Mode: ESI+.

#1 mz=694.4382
171.1382 / 100 C10H19O2+, 137.1330 / 74 C10H17+, 179.1439 / 58 C12H19O+, 189.1489 / 55 C10H21O3+, 153.1265 / 52 C10H17O+, 147.0653 / 51 C6H11O4+, 199.1722 / 50, 129.0532 / 45, 239.0912 / 43 C12H15O5+, 161.1302 / 43, 197.1537 / 42 C12H21O2+, 201.0759 / 36 C9H13O5+, 153.0545 / 29 C8H9O3+, 111.0413 / 26
ID: Ion formula probably C34H64NO13+. Eluted at 400 s.
Candidates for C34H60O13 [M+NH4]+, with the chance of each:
- 13% CCCCCCC=CCC(CC(=O)O)OC(=O)CC(CCCCCCC)OC1OC(C)C(O)C(O)C1OC1OC(C)C(O)C(O)C1O
- 5% CCCCCC=CCCC(CC(=O)OC(CCCCCCC)CC(=O)O)OC1OC(C)C(O)C(O)C1OC1OC(C)C(O)C(O)C1O
- 4% CCCCCCCCCC(=CC(=O)O)OC(=O)CC(CCCCCCC)OC1OC(C)C(O)C(O)C1OC1OC(C)C(O)C(O)C1O
- 4% Ustilipid B, CCCCCCCCCCCCCCCC(=O)OC1C(OC(C)=O)C(COC(C)=O)OC(OCC(O)C(O)CO)C1OC(=O)CCC
- 74% none of these

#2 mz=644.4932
133.0857 / 100 C6H13O3+, 177.1130 / 47 C8H17O4+, 113.1324 / 19 C8H17+, 169.1948 / 17 C12H25+, 415.2632 / 17, 257.2690 / 16, 184.0726 / 15 C9H12O4+•, 134.0877 / 13, 221.1381 / 12 C10H21O5+, 104.1094 / 11, 371.2654 / 11, 117.0904 / 10 C6H13O2+, 270.3123 / 10, 271.2347 / 10
ID: C32H70NO11+; most likely C32H66O11 as [M+NH4]+. No structure assigned. Eluted at 412 s.
Candidates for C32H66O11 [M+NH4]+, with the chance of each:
- 45% CCCCCCCCCCCCOCCOCCOCCOCCOCCOCCOCCOCCOCCOCCO
- 6% CCCCCCOCCOCCOCCOCCOCCOCCOCCOCCOCCOCCOCCCCCC
- 49% none of these

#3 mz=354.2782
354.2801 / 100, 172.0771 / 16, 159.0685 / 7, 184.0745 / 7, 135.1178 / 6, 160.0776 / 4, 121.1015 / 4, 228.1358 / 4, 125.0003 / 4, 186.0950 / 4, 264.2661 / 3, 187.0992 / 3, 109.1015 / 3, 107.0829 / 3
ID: Low-mass fragments fit 121.1015 C9H13+, 109.1015 C8H13+. Eluted at 452 s.

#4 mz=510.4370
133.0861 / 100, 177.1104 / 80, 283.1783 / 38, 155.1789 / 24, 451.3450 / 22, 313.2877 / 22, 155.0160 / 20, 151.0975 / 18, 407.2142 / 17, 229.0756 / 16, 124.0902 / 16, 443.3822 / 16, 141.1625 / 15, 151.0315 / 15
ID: Ion formula probably C27H60NO7+. Eluted at 487 s.

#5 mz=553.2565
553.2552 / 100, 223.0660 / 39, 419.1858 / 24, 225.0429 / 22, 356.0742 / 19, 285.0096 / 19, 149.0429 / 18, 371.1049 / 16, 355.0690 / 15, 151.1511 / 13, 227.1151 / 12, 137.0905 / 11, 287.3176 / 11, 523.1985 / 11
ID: No annotation. Eluted at 489 s.

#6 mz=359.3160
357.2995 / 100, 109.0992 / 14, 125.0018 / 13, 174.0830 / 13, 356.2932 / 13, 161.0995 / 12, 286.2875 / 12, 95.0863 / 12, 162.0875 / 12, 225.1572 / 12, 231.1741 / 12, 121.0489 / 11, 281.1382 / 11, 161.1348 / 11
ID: Ion formula probably C21H43O4+. Eluted at 490 s.

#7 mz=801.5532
219.1752 / 100 C15H23O+, 184.0738 / 18, 220.1779 / 17, 602.5831 / 15, 264.2707 / 9, 603.5964 / 6, 620.5978 / 6, 356.3517 / 5 C22H46NO2+, 252.2645 / 5, 185.0783 / 4, 783.6481 / 4, 269.1735 / 3, 221.1837 / 3, 171.8494 / 3
ID: [M+NH4]+ of C48H69N3O6; a weak lead is Irganox 3114, CC(C)(C)c1cc(Cn2c(=O)n(Cc3cc(C(C)(C)C)c(O)c(C(C)(C)C)c3)c(=O)n(Cc3cc(C(C)(C)C)c(O)c(C(C)(C)C)c3)c2=O)cc(C(C)(C)C)c1O or something close to it. Class: Benzene and substituted derivatives. Eluted at 561 s.
Candidates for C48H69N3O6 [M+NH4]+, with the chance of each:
- 43% Irganox 3114, CC(C)(C)c1cc(Cn2c(=O)n(Cc3cc(C(C)(C)C)c(O)c(C(C)(C)C)c3)c(=O)n(Cc3cc(C(C)(C)C)c(O)c(C(C)(C)C)c3)c2=O)cc(C(C)(C)C)c1O
- 4% CC(C)(C)c1cc(Cn2c(=O)n(Cc3cc(C(C)(C)C)c(O)c(C(C)(C)C)c3)c(=O)n(Cc3ccc(C(C)(C)C)c(O)c3C(C)(C)C)c2=O)cc(C(C)(C)C)c1O
- 53% none of these

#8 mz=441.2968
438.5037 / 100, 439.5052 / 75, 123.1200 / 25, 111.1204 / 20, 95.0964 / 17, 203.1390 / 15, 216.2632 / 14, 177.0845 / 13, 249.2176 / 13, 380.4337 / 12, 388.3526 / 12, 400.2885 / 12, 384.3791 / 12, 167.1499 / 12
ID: Unknown. Eluted at 566 s.

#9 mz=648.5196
264.2685 / 100 C18H34N+, 631.5162 / 34 C39H69NO5+•, 262.2509 / 33 C18H32N+, 282.2778 / 33 C18H36NO+, 630.5089 / 25 C39H68NO5+, 339.2881 / 25 C21H39O3+, 646.6257 / 23, 165.1130 / 22 C7H17O4+, 278.1775 / 21, 260.1579 / 20, 292.2265 / 19 C18H30NO2+, 646.4713 / 16, 166.0992 / 15 C10H14O2+•, 208.1661 / 15
ID: Ion formula probably C39H70NO6+. Eluted at 606 s.

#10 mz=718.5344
577.5170 / 100 C37H69O4+, 575.5013 / 91 C37H67O4+, 510.5577 / 54 C34H72NO+, 578.5258 / 40 C33H73NO4P+, 576.5088 / 25 C33H71NO4P+, 579.5204 / 23, 260.1642 / 21 C16H22NO2+, 184.0748 / 21 C12H10NO+, 508.5351 / 20, 482.5273 / 19 C32H68NO+, 480.5583 / 19, 308.2897 / 18, 265.2597 / 16, 715.8993 / 16
ID: Ion formula probably C39H77NO8P+. Eluted at 620 s.

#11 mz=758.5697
184.0736 / 100 C5H15NO4P+, 480.5493 / 11 C33H70N+, 482.5285 / 10 C32H68NO+, 483.5385 / 8, 185.0771 / 8, 481.5486 / 6, 125.0035 / 5, 573.4886 / 4 C37H65O4+, 260.1611 / 4, 510.5688 / 4, 758.5611 / 4 precursor, 756.5453 / 3, 158.1537 / 3, 424.0552 / 3
ID: Probably PC 34:2, C42H80NO8P, as [M+H]+. Eluted at 622 s.

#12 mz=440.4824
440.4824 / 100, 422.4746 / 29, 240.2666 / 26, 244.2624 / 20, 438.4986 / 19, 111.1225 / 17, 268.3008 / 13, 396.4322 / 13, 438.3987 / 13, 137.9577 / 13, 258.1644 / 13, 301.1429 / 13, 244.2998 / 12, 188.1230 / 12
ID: Ion formula probably C29H62NO+. Eluted at 646 s.

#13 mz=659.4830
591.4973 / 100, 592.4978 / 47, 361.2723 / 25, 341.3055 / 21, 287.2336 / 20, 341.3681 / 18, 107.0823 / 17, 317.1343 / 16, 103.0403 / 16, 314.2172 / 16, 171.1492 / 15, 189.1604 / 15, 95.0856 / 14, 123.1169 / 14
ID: Low-mass fragments fit 123.1169 C9H15+, 95.0856 C7H11+. Eluted at 750 s.

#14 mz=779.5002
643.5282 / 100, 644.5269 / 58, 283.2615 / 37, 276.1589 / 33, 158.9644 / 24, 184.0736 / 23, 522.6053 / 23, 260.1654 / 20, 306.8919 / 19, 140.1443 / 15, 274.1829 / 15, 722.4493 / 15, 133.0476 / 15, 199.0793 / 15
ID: Ion formula probably C42H77KO8P+. This ion alone may not settle the call. Eluted at 758 s.

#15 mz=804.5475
184.0741 / 100, 521.2600 / 32 C26H43NaO7P+, 182.0913 / 16, 183.9907 / 12 C7H5O4P+•, 146.9899 / 12, 182.1189 / 10, 726.5912 / 10, 760.5008 / 10, 523.2635 / 10, 188.0981 / 10, 383.3619 / 9, 643.3864 / 9, 185.0752 / 9, 140.0738 / 9
ID: Ion formula probably C44H80NNaO8P+. This ion alone may not settle the call. Eluted at 792 s.

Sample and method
Source given for the study: Pseudomonas aeruginosa group
Instrument: maXis
Setting: pH 7.5
Material: sputum culture in artificial CF medium
Health: cystic fibrosis
Project: WinCF pH Experiments
Keywords: cystic fibrosis
